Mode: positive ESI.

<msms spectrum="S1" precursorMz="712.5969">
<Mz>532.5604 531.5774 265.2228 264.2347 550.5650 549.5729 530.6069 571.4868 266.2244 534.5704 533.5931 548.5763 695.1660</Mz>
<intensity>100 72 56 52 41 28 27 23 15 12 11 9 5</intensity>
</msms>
Best ion formula, uncertain: C42H80NO7+. What was isolated is the M+2 isotope of that ion. Retention time: 2903 s.

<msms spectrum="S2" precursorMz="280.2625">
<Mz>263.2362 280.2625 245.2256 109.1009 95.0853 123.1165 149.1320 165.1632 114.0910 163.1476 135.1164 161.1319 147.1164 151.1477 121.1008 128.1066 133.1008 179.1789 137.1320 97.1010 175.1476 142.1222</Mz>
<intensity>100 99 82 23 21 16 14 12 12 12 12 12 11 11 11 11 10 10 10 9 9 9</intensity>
<label>"C18H31O+" "C18H34NO+ precursor" "C18H29+" "C8H13+" "C7H11+" "C9H15+" "C11H17+" "C12H21+" "C6H12NO+" "C12H19+" "C10H15+" "" "C11H15+" "C11H19+" "C9H13+" "C7H14NO+" "C10H13+" "C13H23+" "C10H17+" "C7H13+" "" "C8H16NO+"</label>
</msms>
Likely the lipid FA 18:2 amide (C18H33NO, [M+H]+). Retention time: 2891 s.

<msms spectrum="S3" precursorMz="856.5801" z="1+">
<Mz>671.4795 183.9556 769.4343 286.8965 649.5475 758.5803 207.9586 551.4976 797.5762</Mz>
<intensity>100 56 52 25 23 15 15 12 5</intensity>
<label>"C41H68O5P+" "" "" "" "" "C46H81NO5P+" "" "" ""</label>
</msms>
Lipid PC 42:9 (C50H82NO8P, [M+H]+); chains and positions are not fixed. A better scan would help confirm this. Retention time: 2890 s.

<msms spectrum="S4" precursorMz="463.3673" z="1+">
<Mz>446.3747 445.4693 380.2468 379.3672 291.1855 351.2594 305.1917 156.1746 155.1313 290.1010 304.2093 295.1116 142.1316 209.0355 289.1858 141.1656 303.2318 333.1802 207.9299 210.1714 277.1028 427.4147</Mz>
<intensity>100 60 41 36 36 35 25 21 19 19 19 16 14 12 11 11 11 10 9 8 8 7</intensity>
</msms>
Best ion formula, uncertain: C29H49O4+. What was isolated is the M+2 isotope of that ion. Retention time: 2891 s.

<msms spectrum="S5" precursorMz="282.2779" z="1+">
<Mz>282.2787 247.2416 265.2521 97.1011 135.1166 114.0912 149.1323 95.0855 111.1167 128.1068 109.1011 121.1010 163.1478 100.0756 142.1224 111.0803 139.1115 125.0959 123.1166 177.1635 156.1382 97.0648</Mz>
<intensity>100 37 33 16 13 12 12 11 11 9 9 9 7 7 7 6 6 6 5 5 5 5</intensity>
<label>"C18H36NO+ precursor" "C18H31+" "C18H33O+" "C7H13+" "C10H15+" "C6H12NO+" "C11H17+" "C7H11+" "C8H15+" "C7H14NO+" "C8H13+" "C9H13+" "" "C5H10NO+" "C8H16NO+" "C7H11O+" "C9H15O+" "C8H13O+" "C9H15+" "" "C9H18NO+" "C6H9O+"</label>
</msms>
Tentatively the lipid FA 18:1 amide (C18H35NO, [M+H]+). Retention time: 2922 s.

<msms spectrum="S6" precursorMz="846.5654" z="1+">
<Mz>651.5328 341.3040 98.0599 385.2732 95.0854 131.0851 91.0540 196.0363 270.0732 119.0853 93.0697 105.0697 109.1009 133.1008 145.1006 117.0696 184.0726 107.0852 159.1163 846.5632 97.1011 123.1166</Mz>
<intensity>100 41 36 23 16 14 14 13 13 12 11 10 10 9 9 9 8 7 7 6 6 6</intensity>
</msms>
Small ions: 159.1163 C12H15+, 145.1006 C11H13+, 133.1008 C10H13+, 131.0851 C10H11+, 123.1166 C9H15+, 119.0853 C9H11+, 117.0696 C9H9+, 109.1009 C8H13+, 107.0852 C8H11+, 105.0697 C8H9+, 98.0599 C5H8NO+, 97.1011 C7H13+, 95.0854 C7H11+, 93.0697 C7H9+, 91.0540 C7H7+. Retention time: 2941 s.

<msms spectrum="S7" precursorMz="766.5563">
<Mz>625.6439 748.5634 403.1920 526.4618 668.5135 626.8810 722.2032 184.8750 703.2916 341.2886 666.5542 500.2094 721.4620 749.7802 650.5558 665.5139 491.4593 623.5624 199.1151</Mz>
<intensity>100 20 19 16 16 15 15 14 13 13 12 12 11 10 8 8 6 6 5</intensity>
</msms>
Best ion formula, uncertain: C40H81NO10P+. Much of the strong signal is not assigned to this ion. Retention time: 2947 s.

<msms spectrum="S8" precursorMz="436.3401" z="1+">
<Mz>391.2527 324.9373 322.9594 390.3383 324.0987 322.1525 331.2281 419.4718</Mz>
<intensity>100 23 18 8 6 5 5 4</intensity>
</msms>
Best ion formula, uncertain: C26H46NO4+. Much of the strong signal is not assigned to this ion. Retention time: 2911 s.

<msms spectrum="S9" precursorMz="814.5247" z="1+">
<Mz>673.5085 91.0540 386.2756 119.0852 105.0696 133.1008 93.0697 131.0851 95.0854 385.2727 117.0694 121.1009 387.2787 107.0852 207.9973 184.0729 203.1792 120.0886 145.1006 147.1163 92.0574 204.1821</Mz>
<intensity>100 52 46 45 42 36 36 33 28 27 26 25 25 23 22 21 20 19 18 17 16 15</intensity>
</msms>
Best ion formula, uncertain: C47H75NO8P+. Likely class: Glycerophospholipids. What was isolated is the M+2 isotope of that ion. Retention time: 2920 s.

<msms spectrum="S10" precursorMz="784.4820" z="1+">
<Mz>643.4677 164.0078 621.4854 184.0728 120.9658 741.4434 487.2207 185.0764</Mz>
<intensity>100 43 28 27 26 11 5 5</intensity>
<label>"C41H64NaO4+" "C2H8NNaO4P+" "" "" "" "C41H67NaO8P+" "C25H37NaO6P+" ""</label>
</msms>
Best ion formula, uncertain: C43H72NNaO8P+. Retention time: 2892 s.

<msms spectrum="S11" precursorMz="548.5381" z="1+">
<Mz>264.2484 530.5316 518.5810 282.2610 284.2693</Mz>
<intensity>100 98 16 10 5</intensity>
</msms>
Best ion formula, uncertain: C36H70NO2+. A better scan would help confirm this. Much of the strong signal is not assigned to this ion. Retention time: 2899 s.

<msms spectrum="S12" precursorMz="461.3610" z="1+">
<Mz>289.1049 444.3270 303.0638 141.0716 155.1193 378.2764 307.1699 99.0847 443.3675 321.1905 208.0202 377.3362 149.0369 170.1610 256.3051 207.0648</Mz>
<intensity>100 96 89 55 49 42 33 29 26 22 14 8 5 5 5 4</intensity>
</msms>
Composition C29H49O4+; not identified further. A better scan would help confirm this. Much of the strong signal is not assigned to this ion. Retention time: 2895 s.

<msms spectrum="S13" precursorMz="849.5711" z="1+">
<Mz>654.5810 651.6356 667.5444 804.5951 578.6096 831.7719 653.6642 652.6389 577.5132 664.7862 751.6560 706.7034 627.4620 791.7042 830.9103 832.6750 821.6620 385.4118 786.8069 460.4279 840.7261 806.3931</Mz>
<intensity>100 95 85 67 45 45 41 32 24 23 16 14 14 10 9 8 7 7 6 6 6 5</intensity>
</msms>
Best ion formula, uncertain: C47H82N2O9P+. Retention time: 2950 s.

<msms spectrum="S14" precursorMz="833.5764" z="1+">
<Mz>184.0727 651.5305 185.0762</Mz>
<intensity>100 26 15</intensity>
<label>"C5H15NO4P+" "" ""</label>
</msms>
Tentatively the lipid PE 42:8 (C47H78NO8P, [M+NH4]+). A better scan would help confirm this. Retention time: 2946 s.

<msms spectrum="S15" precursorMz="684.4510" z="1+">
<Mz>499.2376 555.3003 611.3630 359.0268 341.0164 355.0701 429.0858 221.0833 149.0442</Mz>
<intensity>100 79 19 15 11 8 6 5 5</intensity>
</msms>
Reads as siloxane background ion. Retention time: 2925 s.

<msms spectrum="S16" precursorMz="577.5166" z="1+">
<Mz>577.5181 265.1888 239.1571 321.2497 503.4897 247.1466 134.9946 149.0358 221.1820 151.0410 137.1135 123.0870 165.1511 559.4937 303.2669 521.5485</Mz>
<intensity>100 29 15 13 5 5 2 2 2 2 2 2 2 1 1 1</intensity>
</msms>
Composition C37H69O4+; not identified further. A better scan would help confirm this. Retention time: 2906 s.

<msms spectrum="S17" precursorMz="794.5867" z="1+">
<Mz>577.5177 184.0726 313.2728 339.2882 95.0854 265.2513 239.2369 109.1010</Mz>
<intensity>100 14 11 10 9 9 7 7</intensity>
<label>"C37H69O4+" "C5H15NO4P+" "C19H37O3+" "C21H39O3+" "C7H11+" "C18H33O+" "C16H31O+" "C8H13+"</label>
</msms>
Best ion formula, uncertain: C42H85NO10P+. Retention time: 2945 s.

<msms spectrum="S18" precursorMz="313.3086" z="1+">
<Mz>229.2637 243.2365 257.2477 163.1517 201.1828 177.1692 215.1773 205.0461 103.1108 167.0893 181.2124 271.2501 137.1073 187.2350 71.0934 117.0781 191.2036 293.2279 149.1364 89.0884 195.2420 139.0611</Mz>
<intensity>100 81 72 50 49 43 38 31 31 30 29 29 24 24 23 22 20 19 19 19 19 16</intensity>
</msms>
Best ion formula, uncertain: C20H41O2+. Retention time: 2916 s.

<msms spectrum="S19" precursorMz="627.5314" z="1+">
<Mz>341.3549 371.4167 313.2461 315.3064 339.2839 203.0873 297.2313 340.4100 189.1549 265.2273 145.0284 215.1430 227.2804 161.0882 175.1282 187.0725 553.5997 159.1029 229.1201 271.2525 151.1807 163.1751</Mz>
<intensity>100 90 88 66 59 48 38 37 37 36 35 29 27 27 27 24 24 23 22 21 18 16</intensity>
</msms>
Composition C41H71O4+; not identified further. A better scan would help confirm this. Much of the strong signal is not assigned to this ion. Retention time: 2914 s.

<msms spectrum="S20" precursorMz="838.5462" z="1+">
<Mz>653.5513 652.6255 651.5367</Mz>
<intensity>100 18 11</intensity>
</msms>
Best ion formula, uncertain: C46H79NO10P+. Likely class: Glycerophospholipids. What was isolated is the M+2 isotope of that ion. Retention time: 2935 s.

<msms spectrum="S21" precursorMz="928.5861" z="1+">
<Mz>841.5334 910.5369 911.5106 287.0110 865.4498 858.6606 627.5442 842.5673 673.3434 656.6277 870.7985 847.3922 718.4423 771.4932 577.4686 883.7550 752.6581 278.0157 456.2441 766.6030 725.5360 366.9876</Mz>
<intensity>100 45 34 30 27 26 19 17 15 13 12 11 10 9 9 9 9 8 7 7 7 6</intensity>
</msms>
Best ion formula, uncertain: C49H87NO13P+. Another ion of the same compound would help confirm this. Retention time: 2925 s.

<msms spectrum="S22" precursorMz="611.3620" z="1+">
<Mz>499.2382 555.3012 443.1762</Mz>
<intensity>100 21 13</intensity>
<label>"C32H36O3P+" "C36H44O3P+" "C28H28O3P+"</label>
</msms>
Best ion formula, uncertain: C40H52O3P+. Likely class: Benzene and substituted derivatives. Retention time: 2917 s.
Candidates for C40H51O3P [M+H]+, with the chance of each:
  CC(C)(C)c1ccc(OP(Oc2ccc(-c3ccccc3)cc2)Oc2ccc(C(C)(C)C)cc2C(C)(C)C)c(C(C)(C)C)c1 (in silico): 10%
  other: 90%

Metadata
Sample origin: Mus musculus
Mass spectrometer: LTQ Orbitrap Velos
Sample metadata: time: 4 days; method: LC-MS/MS lipidomics, positive mode, C18 150 mm; extract: MPLEx chloroform/methanol, lipid phase; material: brain cortex; strain: C57BL/6J; treatment: mock (PBS)
Data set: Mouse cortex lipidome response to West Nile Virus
